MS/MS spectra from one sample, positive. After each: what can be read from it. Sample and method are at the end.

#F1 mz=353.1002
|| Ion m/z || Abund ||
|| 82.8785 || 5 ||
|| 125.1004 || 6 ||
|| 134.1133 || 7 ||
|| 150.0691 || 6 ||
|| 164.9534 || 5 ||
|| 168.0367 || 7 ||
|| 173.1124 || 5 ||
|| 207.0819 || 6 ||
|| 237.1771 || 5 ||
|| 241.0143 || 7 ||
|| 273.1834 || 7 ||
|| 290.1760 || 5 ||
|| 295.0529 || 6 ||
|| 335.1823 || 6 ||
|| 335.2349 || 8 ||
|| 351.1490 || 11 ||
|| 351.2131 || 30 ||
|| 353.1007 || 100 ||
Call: Composition C18H18NaO6+; not identified further. This ion alone may not settle the call. RT 4.7 min.

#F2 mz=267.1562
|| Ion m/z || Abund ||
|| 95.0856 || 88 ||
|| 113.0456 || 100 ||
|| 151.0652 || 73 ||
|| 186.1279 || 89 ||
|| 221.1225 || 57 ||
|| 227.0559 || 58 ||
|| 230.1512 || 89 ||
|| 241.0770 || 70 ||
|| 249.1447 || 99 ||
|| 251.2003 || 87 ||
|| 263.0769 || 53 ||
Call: Best ion formula, uncertain: C15H23O4+. A better scan would help confirm this. RT 4.6 min.

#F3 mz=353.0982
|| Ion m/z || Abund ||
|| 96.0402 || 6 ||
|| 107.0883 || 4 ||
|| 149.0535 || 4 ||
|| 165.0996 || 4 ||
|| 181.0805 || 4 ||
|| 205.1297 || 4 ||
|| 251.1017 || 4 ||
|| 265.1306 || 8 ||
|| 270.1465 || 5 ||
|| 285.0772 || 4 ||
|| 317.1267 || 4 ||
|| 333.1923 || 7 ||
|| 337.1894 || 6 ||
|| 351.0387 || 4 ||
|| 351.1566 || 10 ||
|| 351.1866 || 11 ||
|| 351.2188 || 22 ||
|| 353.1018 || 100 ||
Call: Composition C18H18NaO6+; not identified further. This ion alone may not settle the call. RT 4.6 min.

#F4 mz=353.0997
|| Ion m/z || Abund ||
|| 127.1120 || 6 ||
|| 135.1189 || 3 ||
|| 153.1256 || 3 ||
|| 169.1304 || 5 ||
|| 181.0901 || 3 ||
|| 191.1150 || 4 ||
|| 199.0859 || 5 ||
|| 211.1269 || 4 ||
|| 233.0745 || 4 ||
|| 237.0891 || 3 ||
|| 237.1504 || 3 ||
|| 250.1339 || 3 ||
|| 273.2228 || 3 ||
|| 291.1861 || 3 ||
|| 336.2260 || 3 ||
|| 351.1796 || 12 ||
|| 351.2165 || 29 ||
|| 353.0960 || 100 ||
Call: Composition C18H18NaO6+; not identified further. This ion alone may not settle the call. RT 4.7 min.

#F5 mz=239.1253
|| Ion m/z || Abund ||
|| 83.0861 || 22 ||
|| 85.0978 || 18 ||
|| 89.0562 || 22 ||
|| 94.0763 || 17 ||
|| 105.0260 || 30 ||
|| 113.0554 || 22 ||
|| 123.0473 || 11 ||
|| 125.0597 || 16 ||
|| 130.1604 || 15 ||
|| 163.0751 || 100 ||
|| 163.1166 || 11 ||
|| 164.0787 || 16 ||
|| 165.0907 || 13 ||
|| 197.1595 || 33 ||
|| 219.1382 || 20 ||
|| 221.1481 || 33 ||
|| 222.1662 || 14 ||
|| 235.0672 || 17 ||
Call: Best ion formula, uncertain: C13H19O4+. A better scan would help confirm this. Some main peaks are unassigned, so the spectrum may be mixed. RT 4.7 min.

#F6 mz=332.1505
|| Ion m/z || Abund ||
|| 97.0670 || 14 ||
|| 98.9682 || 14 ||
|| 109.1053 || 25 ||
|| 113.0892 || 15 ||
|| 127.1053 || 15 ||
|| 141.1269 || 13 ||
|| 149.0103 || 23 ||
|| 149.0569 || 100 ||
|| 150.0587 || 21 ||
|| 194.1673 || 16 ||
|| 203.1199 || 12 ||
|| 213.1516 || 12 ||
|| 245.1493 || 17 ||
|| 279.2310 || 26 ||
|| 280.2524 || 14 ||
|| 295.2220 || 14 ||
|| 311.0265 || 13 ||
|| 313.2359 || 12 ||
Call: Composition C18H22NO5+; not identified further. A better scan would help confirm this. Some main peaks are unassigned, so the spectrum may be mixed. RT 4.7 min.

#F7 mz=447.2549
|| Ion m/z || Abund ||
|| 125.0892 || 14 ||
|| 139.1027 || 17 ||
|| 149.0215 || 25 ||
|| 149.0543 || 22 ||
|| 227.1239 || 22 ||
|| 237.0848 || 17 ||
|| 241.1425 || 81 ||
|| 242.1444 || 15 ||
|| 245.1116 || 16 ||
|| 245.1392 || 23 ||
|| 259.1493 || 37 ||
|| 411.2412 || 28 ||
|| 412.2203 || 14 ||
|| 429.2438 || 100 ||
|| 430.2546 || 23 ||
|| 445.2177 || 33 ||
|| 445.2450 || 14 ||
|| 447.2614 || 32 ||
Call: Precursor loses H2O to 429.2438, H2O + NH3 to 412.2203. RT 4.6 min.

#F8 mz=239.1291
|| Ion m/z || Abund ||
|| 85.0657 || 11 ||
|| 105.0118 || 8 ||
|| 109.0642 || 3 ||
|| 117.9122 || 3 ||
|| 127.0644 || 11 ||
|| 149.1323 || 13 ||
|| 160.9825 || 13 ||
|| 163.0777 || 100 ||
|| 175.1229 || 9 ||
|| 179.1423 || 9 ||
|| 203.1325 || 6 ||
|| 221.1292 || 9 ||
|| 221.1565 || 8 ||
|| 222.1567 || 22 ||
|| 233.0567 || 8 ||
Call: Composition C13H19O4+; not identified further. A better scan would help confirm this. Some main peaks are unassigned, so the spectrum may be mixed. RT 4.5 min.

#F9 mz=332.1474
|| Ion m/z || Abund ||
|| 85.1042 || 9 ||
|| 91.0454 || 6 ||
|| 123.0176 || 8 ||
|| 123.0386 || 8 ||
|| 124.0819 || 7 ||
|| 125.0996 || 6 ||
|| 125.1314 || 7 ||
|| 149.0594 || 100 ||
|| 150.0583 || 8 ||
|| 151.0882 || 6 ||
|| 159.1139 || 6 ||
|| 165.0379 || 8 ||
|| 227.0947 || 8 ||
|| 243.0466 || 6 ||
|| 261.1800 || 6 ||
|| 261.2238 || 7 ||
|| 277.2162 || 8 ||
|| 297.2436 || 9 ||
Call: Best ion formula, uncertain: C18H22NO5+. Estimated probability 0.60. RT 4.8 min.
Peaks:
- 149.0594 C9H9O2+
- 125.1314 C9H17+

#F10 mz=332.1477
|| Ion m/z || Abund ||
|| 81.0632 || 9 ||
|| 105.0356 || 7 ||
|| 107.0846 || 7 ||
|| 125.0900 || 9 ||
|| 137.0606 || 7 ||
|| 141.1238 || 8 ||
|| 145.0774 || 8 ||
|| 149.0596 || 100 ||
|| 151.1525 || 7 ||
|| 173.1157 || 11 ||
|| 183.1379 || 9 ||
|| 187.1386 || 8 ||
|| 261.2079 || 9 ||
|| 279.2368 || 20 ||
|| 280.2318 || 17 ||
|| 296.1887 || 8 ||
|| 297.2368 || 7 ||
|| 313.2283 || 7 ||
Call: Best ion formula, uncertain: C18H22NO5+. Estimated probability 0.60. RT 4.8 min.
Peaks:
- 173.1157 C9H17O3+
- 149.0596 C9H9O2+
- 137.0606 C8H9O2+
- 107.0846 C8H11+

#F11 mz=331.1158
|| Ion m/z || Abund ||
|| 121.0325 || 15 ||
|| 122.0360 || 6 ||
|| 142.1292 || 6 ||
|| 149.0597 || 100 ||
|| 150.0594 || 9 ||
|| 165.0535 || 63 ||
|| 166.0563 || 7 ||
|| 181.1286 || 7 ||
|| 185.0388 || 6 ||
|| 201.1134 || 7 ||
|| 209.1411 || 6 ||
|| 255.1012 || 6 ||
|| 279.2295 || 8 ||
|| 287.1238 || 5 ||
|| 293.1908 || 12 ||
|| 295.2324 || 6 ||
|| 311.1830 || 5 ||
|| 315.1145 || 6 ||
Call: Best ion formula, uncertain: C18H19O6+. Estimated probability 0.60. RT 4.6 min.
Peaks:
- 255.1012 C16H15O3+ (loss of C2H4O3)
- 165.0535 C9H9O3+
- 149.0597 C9H9O2+

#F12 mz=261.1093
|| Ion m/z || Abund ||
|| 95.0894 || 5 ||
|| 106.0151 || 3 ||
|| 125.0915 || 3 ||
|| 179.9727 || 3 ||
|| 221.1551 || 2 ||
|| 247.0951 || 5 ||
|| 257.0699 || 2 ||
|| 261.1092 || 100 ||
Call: Best ion formula, uncertain: C13H18NaO4+. This ion alone may not settle the call. RT 4.6 min.

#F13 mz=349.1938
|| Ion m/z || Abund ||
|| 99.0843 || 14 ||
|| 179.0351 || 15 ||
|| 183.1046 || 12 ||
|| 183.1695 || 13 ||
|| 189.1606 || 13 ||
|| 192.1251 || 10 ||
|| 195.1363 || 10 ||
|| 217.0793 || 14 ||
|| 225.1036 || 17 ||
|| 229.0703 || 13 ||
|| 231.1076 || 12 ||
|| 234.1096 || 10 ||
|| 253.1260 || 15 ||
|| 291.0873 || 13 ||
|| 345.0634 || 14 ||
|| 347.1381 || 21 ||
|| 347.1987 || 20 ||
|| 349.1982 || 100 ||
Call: Best ion formula, uncertain: C18H30NaO5+. This ion alone may not settle the call. Some main peaks are unassigned, so the spectrum may be mixed. RT 4.8 min.

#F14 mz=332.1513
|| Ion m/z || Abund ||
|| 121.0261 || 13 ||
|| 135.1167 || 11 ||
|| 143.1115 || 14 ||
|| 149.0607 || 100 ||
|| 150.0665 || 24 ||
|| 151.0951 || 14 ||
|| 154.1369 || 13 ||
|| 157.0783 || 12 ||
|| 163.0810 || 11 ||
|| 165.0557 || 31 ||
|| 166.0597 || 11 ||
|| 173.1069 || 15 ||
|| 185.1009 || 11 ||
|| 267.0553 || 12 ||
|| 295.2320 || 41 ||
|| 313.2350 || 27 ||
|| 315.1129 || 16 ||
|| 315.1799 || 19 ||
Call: Best ion formula, uncertain: C18H22NO5+. A better scan would help confirm this. RT 4.6 min.

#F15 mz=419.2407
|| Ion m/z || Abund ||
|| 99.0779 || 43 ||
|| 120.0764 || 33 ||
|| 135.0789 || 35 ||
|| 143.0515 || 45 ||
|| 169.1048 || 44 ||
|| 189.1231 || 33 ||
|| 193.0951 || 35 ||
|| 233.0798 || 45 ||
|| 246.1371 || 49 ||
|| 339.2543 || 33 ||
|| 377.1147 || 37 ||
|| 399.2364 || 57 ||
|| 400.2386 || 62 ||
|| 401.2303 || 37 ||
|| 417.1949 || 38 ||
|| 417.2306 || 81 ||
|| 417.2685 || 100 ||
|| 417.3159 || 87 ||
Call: Precursor loses H2O to 401.2303, HF to 399.2364. RT 4.7 min.

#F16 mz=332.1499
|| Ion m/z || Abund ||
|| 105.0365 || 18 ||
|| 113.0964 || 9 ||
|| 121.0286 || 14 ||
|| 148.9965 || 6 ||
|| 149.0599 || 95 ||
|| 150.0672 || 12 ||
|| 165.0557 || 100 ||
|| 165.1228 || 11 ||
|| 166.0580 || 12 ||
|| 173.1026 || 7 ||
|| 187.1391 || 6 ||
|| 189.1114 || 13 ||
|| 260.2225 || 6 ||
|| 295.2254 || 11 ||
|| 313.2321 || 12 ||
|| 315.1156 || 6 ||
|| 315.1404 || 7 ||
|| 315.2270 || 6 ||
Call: Best ion formula, uncertain: C18H22NO5+. Estimated probability 0.85. RT 4.7 min.
Peaks:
- 189.1114 C9H17O4+
- 165.0557 C9H9O3+
- 149.0599 C9H9O2+
- 121.0286 C7H5O2+
- 113.0964 C7H13O+

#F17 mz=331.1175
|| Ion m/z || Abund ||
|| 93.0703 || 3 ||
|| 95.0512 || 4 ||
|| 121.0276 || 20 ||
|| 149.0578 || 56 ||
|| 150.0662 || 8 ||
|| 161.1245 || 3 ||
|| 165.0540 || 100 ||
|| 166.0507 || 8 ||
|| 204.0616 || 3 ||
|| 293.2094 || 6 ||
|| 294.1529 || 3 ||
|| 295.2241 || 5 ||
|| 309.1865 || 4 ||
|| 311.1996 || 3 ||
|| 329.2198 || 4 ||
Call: Best ion formula, uncertain: C18H19O6+. Estimated probability 0.60. RT 4.6 min.
Peaks:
- 165.0540 C9H9O3+
- 149.0578 C9H9O2+
- 121.0276 C7H5O2+

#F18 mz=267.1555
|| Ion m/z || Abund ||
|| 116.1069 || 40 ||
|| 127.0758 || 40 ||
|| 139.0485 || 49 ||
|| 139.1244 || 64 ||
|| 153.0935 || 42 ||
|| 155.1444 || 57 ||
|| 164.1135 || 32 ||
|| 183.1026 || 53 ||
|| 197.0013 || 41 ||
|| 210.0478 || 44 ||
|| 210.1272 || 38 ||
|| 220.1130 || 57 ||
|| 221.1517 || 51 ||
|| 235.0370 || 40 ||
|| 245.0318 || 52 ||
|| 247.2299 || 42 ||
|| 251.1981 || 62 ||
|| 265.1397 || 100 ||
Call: Best ion formula, uncertain: C15H23O4+. A better scan would help confirm this. Some main peaks are unassigned, so the spectrum may be mixed. RT 4.5 min.

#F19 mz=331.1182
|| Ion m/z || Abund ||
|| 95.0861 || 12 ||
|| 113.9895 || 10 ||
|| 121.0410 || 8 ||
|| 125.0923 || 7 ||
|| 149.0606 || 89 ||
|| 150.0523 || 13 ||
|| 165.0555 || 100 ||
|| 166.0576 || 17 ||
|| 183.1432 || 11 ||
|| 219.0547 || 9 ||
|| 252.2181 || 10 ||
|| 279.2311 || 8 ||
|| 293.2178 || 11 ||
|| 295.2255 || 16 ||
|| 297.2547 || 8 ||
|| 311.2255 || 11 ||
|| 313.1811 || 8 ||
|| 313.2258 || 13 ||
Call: Likely formula C18H18O6 ([M+H]+, ion C18H19O6+). Likely class: Benzene and substituted derivatives. A better scan would help confirm this. Estimated probability 0.92. RT 4.7 min.
Peaks:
- 165.0555 C9H9O3+
- 149.0606 C9H9O2+
- 95.0861 C7H11+
Chance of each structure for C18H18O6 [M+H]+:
- O=C(OCCOCCOC(=O)c1ccc(O)cc1)c1ccccc1 (in silico), p=7%
- O=C(OCCOCCOC(=O)c1ccccc1O)c1ccccc1 (in silico), p=4%
- other, p=89%

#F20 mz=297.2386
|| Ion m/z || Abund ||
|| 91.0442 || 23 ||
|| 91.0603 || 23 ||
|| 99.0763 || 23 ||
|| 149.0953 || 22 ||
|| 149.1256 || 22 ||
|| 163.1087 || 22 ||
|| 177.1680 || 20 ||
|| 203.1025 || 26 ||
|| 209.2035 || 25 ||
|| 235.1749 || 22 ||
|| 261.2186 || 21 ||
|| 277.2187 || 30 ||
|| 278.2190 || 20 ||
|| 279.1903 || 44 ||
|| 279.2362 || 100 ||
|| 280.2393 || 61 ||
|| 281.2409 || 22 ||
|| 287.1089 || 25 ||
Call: Best ion formula, uncertain: C18H33O3+. A better scan would help confirm this. Some main peaks are unassigned, so the spectrum may be mixed. RT 4.8 min.

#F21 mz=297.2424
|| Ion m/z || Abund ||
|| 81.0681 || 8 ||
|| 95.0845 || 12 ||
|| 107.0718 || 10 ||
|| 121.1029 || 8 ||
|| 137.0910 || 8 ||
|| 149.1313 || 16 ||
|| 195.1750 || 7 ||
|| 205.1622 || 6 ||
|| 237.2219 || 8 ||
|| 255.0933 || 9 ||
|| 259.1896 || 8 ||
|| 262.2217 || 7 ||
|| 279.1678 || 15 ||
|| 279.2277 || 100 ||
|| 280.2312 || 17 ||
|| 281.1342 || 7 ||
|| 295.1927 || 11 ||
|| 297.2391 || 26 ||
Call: Best ion formula, uncertain: C18H33O3+. RT 4.8 min.

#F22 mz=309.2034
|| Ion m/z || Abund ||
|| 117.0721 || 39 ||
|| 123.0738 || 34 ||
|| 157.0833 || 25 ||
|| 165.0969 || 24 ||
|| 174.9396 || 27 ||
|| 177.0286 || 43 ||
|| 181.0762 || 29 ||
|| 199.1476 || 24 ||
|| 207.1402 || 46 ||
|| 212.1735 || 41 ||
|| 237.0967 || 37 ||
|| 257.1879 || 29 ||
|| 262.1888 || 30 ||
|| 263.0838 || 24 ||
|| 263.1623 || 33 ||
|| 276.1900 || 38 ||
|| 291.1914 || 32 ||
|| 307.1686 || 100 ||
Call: Precursor loses H2O to 291.1914, C2H6O to 263.1623. RT 4.6 min.

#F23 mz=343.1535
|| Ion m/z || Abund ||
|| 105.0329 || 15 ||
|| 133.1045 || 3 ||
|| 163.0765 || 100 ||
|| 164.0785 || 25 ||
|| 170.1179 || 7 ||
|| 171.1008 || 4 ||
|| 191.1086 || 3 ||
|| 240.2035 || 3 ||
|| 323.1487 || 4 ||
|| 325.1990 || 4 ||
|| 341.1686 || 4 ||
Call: Tentatively Di(propylene glycol) dibenzoate, CC(COCC(C)OC(=O)c1ccccc1)OC(=O)c1ccccc1 (C20H22O5, [M+H]+). A better scan would help confirm this. Estimated probability 0.50. RT 4.5 min.
Peaks:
- 171.1008 C9H15O3+
- 163.0765 C10H11O2+
- 105.0329 C7H5O+
Chance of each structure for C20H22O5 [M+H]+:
- Di(propylene glycol) dibenzoate, CC(COCC(C)OC(=O)c1ccccc1)OC(=O)c1ccccc1, p=50%
- 2-(2-benzoyloxypropoxy)propyl benzoate, CC(COC(=O)c1ccccc1)OCC(C)OC(=O)c1ccccc1, p=7%
- 3-(3-benzoyloxypropoxy)propyl benzoate, O=C(OCCCOCCCOC(=O)c1ccccc1)c1ccccc1, p=6%
- other, p=37%

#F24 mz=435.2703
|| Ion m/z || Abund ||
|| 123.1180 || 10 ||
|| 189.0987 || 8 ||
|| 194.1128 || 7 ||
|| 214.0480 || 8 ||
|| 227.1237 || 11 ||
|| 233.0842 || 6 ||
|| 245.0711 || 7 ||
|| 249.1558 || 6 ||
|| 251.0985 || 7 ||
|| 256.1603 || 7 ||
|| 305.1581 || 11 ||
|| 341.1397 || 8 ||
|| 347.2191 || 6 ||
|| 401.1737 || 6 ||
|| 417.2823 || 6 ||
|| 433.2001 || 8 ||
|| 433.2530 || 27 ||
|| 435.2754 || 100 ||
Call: By mass alone: 123.1180 C9H15+. RT 4.6 min.

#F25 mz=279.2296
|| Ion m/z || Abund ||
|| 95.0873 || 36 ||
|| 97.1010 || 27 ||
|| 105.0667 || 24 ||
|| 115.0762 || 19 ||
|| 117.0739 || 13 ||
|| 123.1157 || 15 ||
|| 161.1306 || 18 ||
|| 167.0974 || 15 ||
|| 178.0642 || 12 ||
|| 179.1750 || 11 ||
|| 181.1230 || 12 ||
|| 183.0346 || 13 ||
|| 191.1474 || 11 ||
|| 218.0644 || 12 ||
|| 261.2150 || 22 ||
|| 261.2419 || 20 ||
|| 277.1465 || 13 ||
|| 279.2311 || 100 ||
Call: Composition C18H31O2+; not identified further. A better scan would help confirm this. RT 4.8 min.

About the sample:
Source given for the study: environmental samples
Mass spectrometer: maXis
Treatment: cadaver decomposition
Method: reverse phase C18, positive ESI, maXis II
Material: soil swab near human cadaver
Setting: semi-arid steppe facility
Project: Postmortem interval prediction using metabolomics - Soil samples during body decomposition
